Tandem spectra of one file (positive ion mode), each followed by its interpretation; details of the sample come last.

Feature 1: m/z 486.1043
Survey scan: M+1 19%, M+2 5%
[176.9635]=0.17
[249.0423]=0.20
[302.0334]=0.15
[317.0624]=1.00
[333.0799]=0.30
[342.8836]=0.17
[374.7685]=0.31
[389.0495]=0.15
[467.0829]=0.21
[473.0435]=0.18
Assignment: Likely multiply charged ion. Another ion of the same compound would help confirm this. Retention time: 4.2 min. Collision energy 10.

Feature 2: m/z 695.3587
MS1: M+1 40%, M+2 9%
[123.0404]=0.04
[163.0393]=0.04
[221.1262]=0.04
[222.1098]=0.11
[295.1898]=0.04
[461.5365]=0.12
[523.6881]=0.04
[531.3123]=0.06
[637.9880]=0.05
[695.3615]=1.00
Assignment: Ion formula probably C37H51N4O9+. This scan alone may not settle the call. Retention time: 4.2 min. Collision energy 10.

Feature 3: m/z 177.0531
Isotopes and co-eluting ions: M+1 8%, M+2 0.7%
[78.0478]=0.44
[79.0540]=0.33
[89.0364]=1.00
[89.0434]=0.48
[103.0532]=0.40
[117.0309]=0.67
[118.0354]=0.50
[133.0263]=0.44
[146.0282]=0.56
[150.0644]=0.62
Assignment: Ion formula probably C10H9O3+. Much of the strong signal is not assigned to this ion. Retention time: 4.2 min. Collision energy 10.

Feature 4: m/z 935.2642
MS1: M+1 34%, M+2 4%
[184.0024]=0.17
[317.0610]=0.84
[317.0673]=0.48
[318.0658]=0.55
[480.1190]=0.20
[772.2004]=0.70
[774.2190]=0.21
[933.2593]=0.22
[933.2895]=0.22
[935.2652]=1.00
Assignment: Ion formula C43H49O23+; adduct and structure open. Likely class: Flavonoids. The selected precursor is its M+2 isotope peak. Retention time: 4.2 min. Collision energy 10.

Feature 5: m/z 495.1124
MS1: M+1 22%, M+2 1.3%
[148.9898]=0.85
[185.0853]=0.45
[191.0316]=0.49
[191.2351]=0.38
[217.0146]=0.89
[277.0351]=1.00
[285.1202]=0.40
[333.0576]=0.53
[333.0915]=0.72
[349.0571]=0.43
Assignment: Likely multiply charged ion. Another ion of the same compound would help confirm this. Retention time: 4.2 min. Collision energy 10.

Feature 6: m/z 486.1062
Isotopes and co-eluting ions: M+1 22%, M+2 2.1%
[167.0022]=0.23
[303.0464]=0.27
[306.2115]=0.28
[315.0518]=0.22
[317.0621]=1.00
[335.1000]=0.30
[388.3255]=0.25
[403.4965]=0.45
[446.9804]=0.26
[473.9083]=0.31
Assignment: Likely multiply charged ion. Another ion of the same compound would help confirm this. Retention time: 4.2 min. Collision energy 10.

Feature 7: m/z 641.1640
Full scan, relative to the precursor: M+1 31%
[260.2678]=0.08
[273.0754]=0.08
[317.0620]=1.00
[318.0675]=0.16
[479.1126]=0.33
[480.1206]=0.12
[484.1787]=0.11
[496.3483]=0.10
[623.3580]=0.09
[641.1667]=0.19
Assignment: Ion formula C28H33O17+; adduct and structure open. This scan alone may not settle the call. Retention time: 4.2 min. Collision energy 10.

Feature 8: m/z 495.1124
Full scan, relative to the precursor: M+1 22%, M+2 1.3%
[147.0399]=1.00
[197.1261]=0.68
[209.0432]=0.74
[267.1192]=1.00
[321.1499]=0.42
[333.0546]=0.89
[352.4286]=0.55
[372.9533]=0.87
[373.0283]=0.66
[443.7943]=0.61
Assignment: Likely multiply charged ion. Another ion of the same compound would help confirm this. Retention time: 4.2 min. Collision energy 10.

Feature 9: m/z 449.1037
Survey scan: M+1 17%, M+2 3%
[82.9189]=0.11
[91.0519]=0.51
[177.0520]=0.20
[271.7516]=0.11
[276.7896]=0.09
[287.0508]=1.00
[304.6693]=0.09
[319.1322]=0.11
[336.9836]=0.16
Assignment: Ion formula probably C21H21O11+. This scan alone may not settle the call. Much of the strong signal is not assigned to this ion. Retention time: 4.2 min. Collision energy 10.

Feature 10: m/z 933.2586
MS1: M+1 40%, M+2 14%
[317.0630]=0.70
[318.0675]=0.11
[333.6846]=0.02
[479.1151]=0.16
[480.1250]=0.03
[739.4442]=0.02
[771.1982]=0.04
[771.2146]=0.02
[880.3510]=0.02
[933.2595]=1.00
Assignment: Likely Petunidin-3-coumaroyl rutinoside-5-glucoside, COc1cc(-c2[o+]c3cc(O)cc(OC4OC(CO)C(O)C(O)C4O)c3cc2OC2OC(COC3OC(C)C(OC(=O)C=Cc4ccc(O)cc4)C(O)C3O)C(O)C(O)C2O)cc(O)c1O or a close isomer (C43H49O23, [M]+). Retention time: 4.2 min. Collision energy 10.
Candidates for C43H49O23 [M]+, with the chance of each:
- 0.73 Petunidin-3-coumaroyl rutinoside-5-glucoside, COc1cc(-c2[o+]c3cc(O)cc(OC4OC(CO)C(O)C(O)C4O)c3cc2OC2OC(COC3OC(C)C(OC(=O)C=Cc4ccc(O)cc4)C(O)C3O)C(O)C(O)C2O)cc(O)c1O
- 0.05 COc1cc(-c2[o+]c3cc(O)cc(OC4OC(CO)C(O)C(O)C4O)c3cc2OC2OC(COC3OC(C)C(O)C(O)C3O)C(O)C(OC(=O)C=Cc3ccc(O)cc3)C2O)cc(O)c1O
- 0.03 COc1cc(-c2[o+]c3cc(O)cc(OC4OC(O)C(O)C(O)C4CO)c3cc2OC2OC(COC3OC(C)C(OC(=O)C=Cc4ccc(O)cc4)C(O)C3O)C(O)C(O)C2O)cc(O)c1O
- 0.19 not listed
Peak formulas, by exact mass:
- 933.2595 C43H49O23+ (precursor)
- 771.1982 C33H39O21+
- 479.1151 C22H23O12+
- 317.0630 C16H13O7+

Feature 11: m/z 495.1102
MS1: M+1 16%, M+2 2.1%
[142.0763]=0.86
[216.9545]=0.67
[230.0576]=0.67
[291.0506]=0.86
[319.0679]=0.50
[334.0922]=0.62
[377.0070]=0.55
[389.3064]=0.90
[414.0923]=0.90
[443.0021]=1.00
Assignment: Likely multiply charged ion. Another ion of the same compound would help confirm this. Retention time: 4.2 min. Collision energy 10.

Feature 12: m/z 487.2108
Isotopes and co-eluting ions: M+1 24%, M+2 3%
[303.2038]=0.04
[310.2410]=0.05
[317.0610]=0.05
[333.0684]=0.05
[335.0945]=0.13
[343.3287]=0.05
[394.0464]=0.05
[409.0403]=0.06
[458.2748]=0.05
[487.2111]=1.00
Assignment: Ion formula probably C21H36NaO11+. Retention time: 4.3 min. Collision energy 10.

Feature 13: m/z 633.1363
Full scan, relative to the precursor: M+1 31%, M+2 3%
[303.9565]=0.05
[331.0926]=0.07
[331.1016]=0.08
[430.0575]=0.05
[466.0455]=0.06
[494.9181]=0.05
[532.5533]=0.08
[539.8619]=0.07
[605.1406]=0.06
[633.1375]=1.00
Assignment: Ion formula probably C27H30NaO16+. This scan alone may not settle the call. Retention time: 4.3 min. Collision energy 10.

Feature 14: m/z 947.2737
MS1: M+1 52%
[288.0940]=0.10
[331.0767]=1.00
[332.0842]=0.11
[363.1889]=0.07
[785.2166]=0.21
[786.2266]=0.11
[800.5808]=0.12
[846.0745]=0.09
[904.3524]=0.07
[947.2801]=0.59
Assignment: Ion formula probably C44H51O23+. This scan alone may not settle the call. Retention time: 4.4 min. Collision energy 10.

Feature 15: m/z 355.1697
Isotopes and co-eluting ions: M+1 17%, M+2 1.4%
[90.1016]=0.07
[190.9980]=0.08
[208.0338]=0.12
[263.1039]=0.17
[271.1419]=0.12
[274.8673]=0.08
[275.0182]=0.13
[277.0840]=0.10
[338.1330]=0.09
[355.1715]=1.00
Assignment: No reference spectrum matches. No formula scored well. Retention time: 4.4 min. Collision energy 10.

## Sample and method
Mass spectrometer: Waters SYNAPT G2-S
